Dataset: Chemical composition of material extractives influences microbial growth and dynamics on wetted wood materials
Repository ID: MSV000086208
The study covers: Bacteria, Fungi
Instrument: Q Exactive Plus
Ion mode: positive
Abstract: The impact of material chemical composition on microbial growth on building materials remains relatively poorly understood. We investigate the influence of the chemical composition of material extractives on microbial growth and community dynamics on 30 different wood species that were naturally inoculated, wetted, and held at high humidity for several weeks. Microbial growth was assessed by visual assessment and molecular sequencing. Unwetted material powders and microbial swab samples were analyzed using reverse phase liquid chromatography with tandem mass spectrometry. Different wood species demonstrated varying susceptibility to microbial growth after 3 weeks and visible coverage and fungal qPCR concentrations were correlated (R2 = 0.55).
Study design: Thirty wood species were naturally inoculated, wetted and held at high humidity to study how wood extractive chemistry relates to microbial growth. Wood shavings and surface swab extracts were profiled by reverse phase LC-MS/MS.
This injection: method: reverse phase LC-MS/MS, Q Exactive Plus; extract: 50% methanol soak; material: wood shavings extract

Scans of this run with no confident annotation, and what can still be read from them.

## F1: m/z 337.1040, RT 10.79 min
135.044:12, 179.085:42 C14H11+, 207.080:420 C15H11O+, 208.084:89, 235.075:999 C16H11O2+, 236.078:301, 242.971:10, 252.013:18, 258.968:34, 263.069:220 C17H11O3+ (CH7NaO2 lost), 264.074:46, 309.020:22, 321.023:14, 337.103:115 C18H18NaO5+ precursor
-> [M+Na]+ of C18H18O5; best candidate, uncertain: Diethylene glycol dibenzoate, O=C(OCCOCCOC(=O)c1ccccc1)c1ccccc1. Another ion of the same compound would help confirm this. (p = 0.66)

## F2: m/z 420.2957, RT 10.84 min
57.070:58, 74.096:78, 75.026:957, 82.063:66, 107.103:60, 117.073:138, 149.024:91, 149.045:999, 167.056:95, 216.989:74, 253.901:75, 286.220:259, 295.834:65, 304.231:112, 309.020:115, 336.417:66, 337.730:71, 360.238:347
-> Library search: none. Formula candidates: C22H46NO2S2+ (65% of fragment height). If right, neutral C22H45NO2S2, [M+H]+. If C22H46NO2S2+: fragments: 360.238 C19H38NOS2+, 304.231 C16H34NO2S+, 286.220 C16H32NOS+, 167.056 C6H15OS2+, 149.045 C6H13S2+, 117.073 C6H13S+, 75.026 C3H7S+, 74.096 C4H12N+, 57.070 C4H9+.

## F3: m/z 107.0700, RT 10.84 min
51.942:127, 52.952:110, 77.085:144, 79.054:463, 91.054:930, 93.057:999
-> Composition C4H11O3+; not identified further. This scan alone may not settle the call. Much of the strong signal is not assigned to this ion.

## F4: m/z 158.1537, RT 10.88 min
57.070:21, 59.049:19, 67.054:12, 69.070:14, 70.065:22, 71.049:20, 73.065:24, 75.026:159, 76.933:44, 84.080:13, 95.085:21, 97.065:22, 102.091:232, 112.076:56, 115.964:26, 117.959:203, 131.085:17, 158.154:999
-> C9H20NO+; most likely C9H19NO as [M+H]+. No structure assigned.

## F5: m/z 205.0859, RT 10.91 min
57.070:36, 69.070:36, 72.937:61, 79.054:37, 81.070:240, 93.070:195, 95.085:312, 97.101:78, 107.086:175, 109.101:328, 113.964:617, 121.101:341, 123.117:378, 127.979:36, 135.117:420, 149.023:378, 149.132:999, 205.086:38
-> Composition C12H13O3+; not identified further. Much of the strong signal is not assigned to this ion.

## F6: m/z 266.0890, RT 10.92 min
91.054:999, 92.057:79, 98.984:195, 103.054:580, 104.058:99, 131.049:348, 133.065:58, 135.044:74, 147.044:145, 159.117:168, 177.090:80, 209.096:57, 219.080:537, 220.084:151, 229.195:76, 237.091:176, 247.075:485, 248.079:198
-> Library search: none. No confident formula. By mass alone: 103.054 C8H7+, 91.054 C7H7+.

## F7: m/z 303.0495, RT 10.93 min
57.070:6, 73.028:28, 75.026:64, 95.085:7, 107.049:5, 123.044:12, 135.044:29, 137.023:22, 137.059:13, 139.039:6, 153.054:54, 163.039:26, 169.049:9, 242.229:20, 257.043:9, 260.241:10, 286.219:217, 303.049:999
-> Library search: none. No confident formula. By mass alone: 123.044 C7H7O2+, 73.028 C3H5O2+.

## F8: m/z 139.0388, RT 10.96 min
65.039:315 C5H5+ (C2H2O3 lost), 69.070:29, 81.070:23, 83.049:79 C5H7O+ (C2O2 lost), 93.033:469 C6H5O+ (CH2O2 lost), 93.070:33, 95.049:32, 97.065:25, 97.968:22, 98.961:170, 98.984:30, 111.044:999 C6H7O2+ (CO lost), 113.963:151, 116.972:30, 121.029:21, 121.040:21, 121.101:63, 139.039:396 C7H7O3+ precursor
-> [M+H]+ of C7H6O3; best candidate, uncertain: 3,4-Dihydroxybenzaldehyde, O=Cc1ccc(O)c(O)c1. (p = 0.59).
Ranked candidates for C7H6O3 [M+H]+: 3,4-Dihydroxybenzaldehyde, O=Cc1ccc(O)c(O)c1 0.59 | 2,3-Dihydroxybenzaldehyde, O=Cc1cccc(O)c1O 0.06 | 2,5-Dihydroxybenzaldehyde, O=Cc1cc(O)ccc1O 0.04 | other 0.31

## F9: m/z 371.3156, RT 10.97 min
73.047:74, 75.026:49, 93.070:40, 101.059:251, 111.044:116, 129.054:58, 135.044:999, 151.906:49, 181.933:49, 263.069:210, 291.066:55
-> Best ion formula, uncertain: C22H43O4+.

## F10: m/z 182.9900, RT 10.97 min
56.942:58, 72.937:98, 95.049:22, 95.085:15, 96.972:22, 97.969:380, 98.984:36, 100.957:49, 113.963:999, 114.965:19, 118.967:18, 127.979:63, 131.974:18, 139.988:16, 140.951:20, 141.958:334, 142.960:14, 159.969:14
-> Likely inorganic or metal-containing ion. (p = 0.80)

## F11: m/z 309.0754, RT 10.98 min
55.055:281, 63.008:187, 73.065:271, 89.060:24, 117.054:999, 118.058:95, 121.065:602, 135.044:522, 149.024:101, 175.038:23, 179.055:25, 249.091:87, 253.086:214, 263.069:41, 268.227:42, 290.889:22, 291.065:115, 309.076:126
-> Composition C18H13O5+; not identified further.

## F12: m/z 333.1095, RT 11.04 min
75.026:33, 105.034:48 C7H5O+, 116.071:25, 141.890:19, 149.060:999 C9H9O2+, 149.839:21, 150.063:132, 153.055:150 C8H9O3+, 167.071:100 C9H11O3+, 217.072:26
-> Best ion formula, uncertain: C19H18NaO4+. Another ion of the same compound would help confirm this. (p = 0.77)

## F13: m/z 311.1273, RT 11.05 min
75.044:38, 91.054:578 C7H7+, 101.060:31, 121.065:106 C8H9O+, 161.060:38, 173.024:158, 177.055:29, 189.055:120 C11H9O3+, 191.086:41 C15H11+, 201.054:29, 205.049:190 C11H9O4+, 219.080:999 C16H11O+ (C3H8O3 lost), 220.071:550, 221.077:28, 235.076:158 C16H11O2+ (C3H8O2 lost), 247.075:201 C17H11O2+ (C2H8O2 lost), 263.070:31, 311.127:121 C19H19O4+ precursor
-> Best ion formula, uncertain: C19H19O4+. (p = 0.78)

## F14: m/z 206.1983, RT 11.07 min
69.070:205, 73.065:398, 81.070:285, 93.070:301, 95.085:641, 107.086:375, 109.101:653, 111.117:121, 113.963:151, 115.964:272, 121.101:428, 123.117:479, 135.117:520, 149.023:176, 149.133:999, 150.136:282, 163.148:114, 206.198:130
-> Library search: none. No confident formula.

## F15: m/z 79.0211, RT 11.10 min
51.349:11, 61.011:246 C2H5S+ (H2O lost), 62.018:21, 62.968:13, 63.998:651, 64.580:15, 65.478:13, 79.021:999 C2H7OS+ precursor
-> [M+H]+ of C2H6OS; probably Dimethyl sulfoxide, C[S+](C)[O-] or a near isomer. (p = 0.87).
Ranked candidates for C2H6OS [M+H]+: Dimethyl sulfoxide, C[S+](C)[O-] 0.45 | other 0.55

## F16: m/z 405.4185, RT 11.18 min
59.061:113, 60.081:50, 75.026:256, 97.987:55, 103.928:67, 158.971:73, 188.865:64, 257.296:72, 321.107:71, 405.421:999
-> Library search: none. No confident formula. By mass alone: 60.081 C3H10N+, 59.061 C2H7N2+.

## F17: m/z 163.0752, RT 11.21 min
55.054:90 C4H7+, 57.070:211, 60.044:48, 81.070:89 C6H9+ (C4H2O2 lost), 82.065:59, 83.085:68, 89.060:331, 105.033:999 C7H5O+ (C3H6O lost), 106.036:70, 107.085:184 C8H11+ (C2O2 lost), 110.060:186, 113.964:45, 123.044:70 C7H7O2+ (C3H4 lost), 131.049:82 C9H7O+ (CH4O lost), 135.045:54 C8H7O2+ (C2H4 lost), 145.064:158 C10H9O+ (H2O lost), 146.081:362, 163.075:433 C10H11O2+ precursor
-> C10H11O2+; most likely C10H10O2 as [M+H]+. No structure assigned. (p = 0.89).
Ranked candidates for C10H10O2 [M+H]+: Allyl benzoate, C=CCOC(=O)c1ccccc1 0.15 | Benzoylacetone, CC(=O)CC(=O)c1ccccc1 0.15 | 2,3-dihydro-1,6-benzodioxocine, C1=COc2ccccc2OCC1 0.10 | other 0.60

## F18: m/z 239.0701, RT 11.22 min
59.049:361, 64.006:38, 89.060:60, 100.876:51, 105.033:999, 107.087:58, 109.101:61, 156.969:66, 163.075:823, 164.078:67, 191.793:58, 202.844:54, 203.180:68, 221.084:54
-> Composition C15H11O3+; not identified further.

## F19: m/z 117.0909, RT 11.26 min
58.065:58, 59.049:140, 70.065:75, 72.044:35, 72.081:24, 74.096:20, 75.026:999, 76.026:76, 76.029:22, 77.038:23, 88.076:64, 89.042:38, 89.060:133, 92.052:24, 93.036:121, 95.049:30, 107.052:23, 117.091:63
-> Composition C6H13O2+; not identified further. Another ion of the same compound would help confirm this. Much of the strong signal is not assigned to this ion.

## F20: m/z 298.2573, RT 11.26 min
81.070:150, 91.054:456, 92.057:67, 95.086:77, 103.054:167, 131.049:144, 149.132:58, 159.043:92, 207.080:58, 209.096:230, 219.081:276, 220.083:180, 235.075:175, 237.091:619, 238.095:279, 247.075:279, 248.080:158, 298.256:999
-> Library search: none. No confident formula. By mass alone: 95.086 C7H11+, 91.054 C7H7+, 81.070 C6H9+.

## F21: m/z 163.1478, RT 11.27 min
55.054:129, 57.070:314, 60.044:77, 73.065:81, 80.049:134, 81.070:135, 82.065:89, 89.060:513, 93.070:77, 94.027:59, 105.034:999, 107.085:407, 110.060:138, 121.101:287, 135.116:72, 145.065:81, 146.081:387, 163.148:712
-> Best ion formula, uncertain: C12H19+. The call may need more than this one scan.

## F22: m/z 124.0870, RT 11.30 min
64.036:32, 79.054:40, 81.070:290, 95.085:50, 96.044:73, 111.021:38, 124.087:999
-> C6H10N3+; most likely C6H9N3 as [M+H]+. No structure assigned.

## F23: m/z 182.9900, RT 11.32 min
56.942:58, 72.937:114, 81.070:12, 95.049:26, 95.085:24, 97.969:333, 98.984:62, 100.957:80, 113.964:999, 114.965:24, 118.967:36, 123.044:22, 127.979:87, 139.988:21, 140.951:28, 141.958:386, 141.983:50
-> Likely inorganic or metal-containing ion. (p = 0.80)

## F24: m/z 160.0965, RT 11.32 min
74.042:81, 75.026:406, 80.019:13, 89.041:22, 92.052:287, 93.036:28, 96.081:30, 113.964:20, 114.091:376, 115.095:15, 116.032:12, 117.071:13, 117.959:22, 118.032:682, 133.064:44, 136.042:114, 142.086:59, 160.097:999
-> C7H14NO3+; most likely C7H13NO3 as [M+H]+. No structure assigned. Much of the strong signal is not assigned to this ion.

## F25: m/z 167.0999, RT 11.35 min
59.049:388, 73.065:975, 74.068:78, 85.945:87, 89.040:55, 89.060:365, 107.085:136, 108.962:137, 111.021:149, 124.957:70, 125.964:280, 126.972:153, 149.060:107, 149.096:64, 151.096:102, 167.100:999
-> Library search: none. No confident formula.
